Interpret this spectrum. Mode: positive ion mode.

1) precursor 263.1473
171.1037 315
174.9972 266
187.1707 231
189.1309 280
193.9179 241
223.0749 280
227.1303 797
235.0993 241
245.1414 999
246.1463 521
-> Best ion formula, uncertain: C12H23O6+. Much of the strong signal is not assigned to this ion. RT 3.1 min.

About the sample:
Sample origin: Homo sapiens
Mass spectrometer: maXis
Preparation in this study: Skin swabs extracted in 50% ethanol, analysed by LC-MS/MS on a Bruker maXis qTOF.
Time: day 1
Material: facial skin swab
Study: 3D molecular analysis of skin surface Time Course -man-Face. MS/MS Data
